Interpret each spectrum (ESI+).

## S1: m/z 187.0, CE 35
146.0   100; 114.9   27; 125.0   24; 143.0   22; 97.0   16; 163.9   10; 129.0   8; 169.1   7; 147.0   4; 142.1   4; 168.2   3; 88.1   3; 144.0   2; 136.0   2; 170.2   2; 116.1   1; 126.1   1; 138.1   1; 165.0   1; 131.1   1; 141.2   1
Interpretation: Reads as inorganic or metal-containing ion. This scan alone may not settle the call. Retention 27.6 min.

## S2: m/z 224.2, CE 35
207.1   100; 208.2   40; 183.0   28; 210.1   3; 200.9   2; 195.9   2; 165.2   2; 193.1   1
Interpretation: Best ion formula, uncertain: C10H26NO4+. This ion alone may not settle the call. Retention 27.1 min.

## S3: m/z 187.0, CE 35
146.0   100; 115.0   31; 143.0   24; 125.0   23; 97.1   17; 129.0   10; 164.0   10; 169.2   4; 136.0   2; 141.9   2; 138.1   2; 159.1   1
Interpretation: Reads as inorganic or metal-containing ion. This scan alone may not settle the call. Retention 27.6 min.

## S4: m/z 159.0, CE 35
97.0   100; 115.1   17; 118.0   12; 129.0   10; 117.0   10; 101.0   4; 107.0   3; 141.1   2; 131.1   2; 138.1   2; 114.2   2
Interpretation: Reads as inorganic or metal-containing ion. This scan alone may not settle the call. Retention 26.8 min.

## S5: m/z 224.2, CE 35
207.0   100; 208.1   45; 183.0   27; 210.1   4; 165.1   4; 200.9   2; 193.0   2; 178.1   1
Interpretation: Best ion formula, uncertain: C10H26NO4+. This ion alone may not settle the call. Retention 27.2 min.

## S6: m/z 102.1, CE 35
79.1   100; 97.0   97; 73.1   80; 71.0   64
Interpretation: The ion is C5H12NO+. This scan alone may not settle the call. Retention 27.3 min.

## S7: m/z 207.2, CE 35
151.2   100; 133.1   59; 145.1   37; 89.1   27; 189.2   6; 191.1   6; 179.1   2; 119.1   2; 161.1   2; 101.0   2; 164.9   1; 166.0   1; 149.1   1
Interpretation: Best ion formula, uncertain: C10H23O4+. This scan alone may not settle the call. Retention 27.4 min.

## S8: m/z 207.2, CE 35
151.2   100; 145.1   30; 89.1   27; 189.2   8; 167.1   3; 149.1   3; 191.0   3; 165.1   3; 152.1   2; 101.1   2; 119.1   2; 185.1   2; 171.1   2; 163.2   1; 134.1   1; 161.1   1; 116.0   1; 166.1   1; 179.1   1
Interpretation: Best ion formula, uncertain: C10H23O4+. This scan alone may not settle the call. Retention 27.2 min.

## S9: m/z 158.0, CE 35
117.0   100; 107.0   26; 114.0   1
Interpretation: Reads as inorganic or metal-containing ion. This scan alone may not settle the call. Retention 27.0 min.

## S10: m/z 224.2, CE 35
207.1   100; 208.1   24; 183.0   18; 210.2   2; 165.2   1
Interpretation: Best ion formula, uncertain: C10H26NO4+. This ion alone may not settle the call. Retention 27.1 min.

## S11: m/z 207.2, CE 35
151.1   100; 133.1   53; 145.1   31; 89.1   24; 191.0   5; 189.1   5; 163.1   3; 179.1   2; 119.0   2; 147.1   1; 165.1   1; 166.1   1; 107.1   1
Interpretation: Best ion formula, uncertain: C10H23O4+. This scan alone may not settle the call. Retention 27.3 min.

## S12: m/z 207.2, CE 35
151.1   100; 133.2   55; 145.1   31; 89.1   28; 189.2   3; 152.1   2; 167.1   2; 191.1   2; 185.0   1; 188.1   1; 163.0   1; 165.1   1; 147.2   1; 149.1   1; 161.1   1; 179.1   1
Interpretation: Best ion formula, uncertain: C10H23O4+. This scan alone may not settle the call. Retention 27.1 min.

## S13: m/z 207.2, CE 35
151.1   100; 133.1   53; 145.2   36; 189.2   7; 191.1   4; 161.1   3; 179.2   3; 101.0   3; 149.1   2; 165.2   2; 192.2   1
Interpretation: Best ion formula, uncertain: C10H23O4+. This scan alone may not settle the call. Retention 27.5 min.

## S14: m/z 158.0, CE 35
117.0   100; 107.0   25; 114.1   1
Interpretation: Reads as inorganic or metal-containing ion. This scan alone may not settle the call. Retention 26.8 min.

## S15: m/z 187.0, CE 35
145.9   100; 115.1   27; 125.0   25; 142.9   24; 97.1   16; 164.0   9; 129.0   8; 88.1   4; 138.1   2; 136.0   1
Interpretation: Reads as inorganic or metal-containing ion. This scan alone may not settle the call. Retention 27.5 min.

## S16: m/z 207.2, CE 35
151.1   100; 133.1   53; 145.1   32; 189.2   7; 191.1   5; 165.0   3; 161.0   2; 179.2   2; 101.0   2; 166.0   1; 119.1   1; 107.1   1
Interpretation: Best ion formula, uncertain: C10H23O4+. This scan alone may not settle the call. Retention 27.3 min.

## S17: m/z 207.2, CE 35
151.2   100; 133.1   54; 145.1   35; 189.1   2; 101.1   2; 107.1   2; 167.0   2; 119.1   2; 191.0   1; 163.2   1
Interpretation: Best ion formula, uncertain: C10H23O4+. This scan alone may not settle the call. Retention 27.1 min.

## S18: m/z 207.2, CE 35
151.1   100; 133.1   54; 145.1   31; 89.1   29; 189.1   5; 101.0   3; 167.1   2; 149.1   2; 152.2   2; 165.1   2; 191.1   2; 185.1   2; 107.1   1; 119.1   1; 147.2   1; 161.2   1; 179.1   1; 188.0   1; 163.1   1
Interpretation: Best ion formula, uncertain: C10H23O4+. This scan alone may not settle the call. Retention 27.1 min.

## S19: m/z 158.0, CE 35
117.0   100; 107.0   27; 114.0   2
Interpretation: Reads as inorganic or metal-containing ion. Retention 26.9 min.

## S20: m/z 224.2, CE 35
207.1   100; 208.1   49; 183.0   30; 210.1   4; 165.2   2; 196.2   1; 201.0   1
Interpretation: Best ion formula, uncertain: C10H26NO4+. This ion alone may not settle the call. Retention 27.2 min.

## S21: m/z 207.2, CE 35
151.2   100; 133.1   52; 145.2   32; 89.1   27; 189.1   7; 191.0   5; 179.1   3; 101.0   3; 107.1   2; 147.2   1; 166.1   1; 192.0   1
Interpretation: Best ion formula, uncertain: C10H23O4+. This scan alone may not settle the call. Retention 27.4 min.

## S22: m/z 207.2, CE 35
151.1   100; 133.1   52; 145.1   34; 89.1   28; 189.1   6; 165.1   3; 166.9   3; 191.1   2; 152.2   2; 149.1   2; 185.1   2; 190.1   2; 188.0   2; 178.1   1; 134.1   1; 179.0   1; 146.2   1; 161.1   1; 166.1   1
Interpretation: Best ion formula, uncertain: C10H23O4+. This scan alone may not settle the call. Retention 27.2 min.

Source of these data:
Listed for the study as a whole: Physcomitrium patens, blank sample
MS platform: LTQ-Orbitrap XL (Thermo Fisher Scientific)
This injection: tissue: gametophore; organism: Physcomitrium patens; strain: Gransden
Title: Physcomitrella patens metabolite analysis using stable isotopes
